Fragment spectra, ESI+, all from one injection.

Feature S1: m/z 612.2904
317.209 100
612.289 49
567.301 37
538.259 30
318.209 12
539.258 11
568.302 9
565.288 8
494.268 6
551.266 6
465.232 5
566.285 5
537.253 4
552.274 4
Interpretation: Tentative composition C35H39N4O6+. Class: Tetrapyrroles and derivatives. The selected precursor is its M+1 isotope peak. (p = 0.84). Elutes at 437 s.

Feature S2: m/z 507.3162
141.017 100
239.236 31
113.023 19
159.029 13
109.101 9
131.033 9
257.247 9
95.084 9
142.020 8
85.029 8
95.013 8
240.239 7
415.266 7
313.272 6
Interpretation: By mass alone: 113.023 C5H5O3+, 109.101 C8H13+, 95.013 C5H3O2+, 85.029 C4H5O2+. Formula: undetermined. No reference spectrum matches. Elutes at 445 s.

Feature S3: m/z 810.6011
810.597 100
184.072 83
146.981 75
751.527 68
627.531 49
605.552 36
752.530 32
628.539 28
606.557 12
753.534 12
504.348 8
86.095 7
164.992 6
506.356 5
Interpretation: The ion is C44H86NNaO8P+. A better scan would help confirm this. (p = 0.92). Elutes at 493 s.
Peak formulas, by exact mass: 810.597: precursor | 164.992: C2H7NaO5P+ | 146.981: C2H5NaO4P+ | 86.095: C5H12N+

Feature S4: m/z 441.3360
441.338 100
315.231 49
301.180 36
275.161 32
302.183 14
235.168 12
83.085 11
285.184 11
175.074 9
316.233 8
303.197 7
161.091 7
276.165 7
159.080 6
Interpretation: Tentative composition C29H45O3+. (p = 0.85). Elutes at 500 s.
Peak formulas, by exact mass: 441.338: precursor | 315.231: C21H31O2+ loss of C8H14O | 301.180: C19H25O3+ loss of C10H20 | 285.184: C19H25O2+ loss of C10H20O | 275.161: C17H23O3+ loss of C12H22 | 235.168: C15H23O2+ | 175.074: C11H11O2+ | 159.080: C11H11O+ | 83.085: C6H11+

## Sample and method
Source given for the study: food metagenome
Instrument: maXis
Study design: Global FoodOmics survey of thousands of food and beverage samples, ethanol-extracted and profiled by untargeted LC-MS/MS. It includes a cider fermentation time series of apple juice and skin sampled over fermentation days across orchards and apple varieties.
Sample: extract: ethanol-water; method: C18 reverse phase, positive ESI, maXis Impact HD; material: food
Project: GFOP - Food - Plate1-26;28
Repository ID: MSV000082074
